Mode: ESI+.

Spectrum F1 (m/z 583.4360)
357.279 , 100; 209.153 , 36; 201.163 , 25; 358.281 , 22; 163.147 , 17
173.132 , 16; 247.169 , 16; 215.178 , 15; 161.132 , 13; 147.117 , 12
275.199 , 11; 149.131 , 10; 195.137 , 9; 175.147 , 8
Best ion formula, uncertain: C37H59O5+. Retention 5.0 min.
Assigned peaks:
- m/z 275.199 C18H27O2+
- m/z 247.169 C16H23O2+
- m/z 215.178 C16H23+
- m/z 209.153 C13H21O2+
- m/z 201.163 C15H21+
- m/z 195.137 C12H19O2+
- m/z 175.147 C13H19+
- m/z 173.132 C13H17+
- m/z 161.132 C12H17+
- m/z 147.117 C11H15+

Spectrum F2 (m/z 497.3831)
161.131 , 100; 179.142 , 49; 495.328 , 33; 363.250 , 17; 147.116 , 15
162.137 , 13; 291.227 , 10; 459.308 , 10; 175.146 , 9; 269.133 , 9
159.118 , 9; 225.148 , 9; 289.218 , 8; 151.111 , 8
Best ion formula, uncertain: C29H53O6+. Retention 4.9 min.
Assigned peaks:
- m/z 179.142 C12H19O+
- m/z 175.146 C13H19+
- m/z 161.131 C12H17+
- m/z 151.111 C10H15O+
- m/z 147.116 C11H15+

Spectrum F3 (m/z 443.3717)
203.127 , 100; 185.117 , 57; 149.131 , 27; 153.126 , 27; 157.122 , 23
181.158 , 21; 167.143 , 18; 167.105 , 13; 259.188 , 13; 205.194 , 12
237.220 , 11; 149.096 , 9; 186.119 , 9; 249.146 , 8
Best ion formula, uncertain: C26H51O5+. A better scan would help confirm this. Retention 4.9 min.
Candidates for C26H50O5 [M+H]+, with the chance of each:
- 2-(12-hydroxyoctadecanoyloxy)octanoic acid, CCCCCCC(O)CCCCCCCCCCC(=O)OC(CCCCCC)C(=O)O: 0.10
- other: 0.90
Assigned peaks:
- m/z 259.188 C14H27O4+
- m/z 237.220 C16H29O+
- m/z 205.194 C15H25+
- m/z 203.127 C10H19O4+
- m/z 181.158 C12H21O+
- m/z 167.143 C11H19O+
- m/z 157.122 C9H17O2+
- m/z 153.126 C10H17O+

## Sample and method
Acquired on: maXis
Preparation in this study: Chemically synthesized acyl ester mixtures; LC-MS/MS on Bruker maXis HD Q-ToF, Kinetex polar C18 column, water/acetonitrile with 0.1% formic acid gradient, positive mode.
Method: LC-MS/MS, maXis Q-ToF, positive mode
Run type: standard
Material: synthetic acyl ester mixture with fatty acid C19:2
Data set: Synthetic mixtures of acyl esters
Accession: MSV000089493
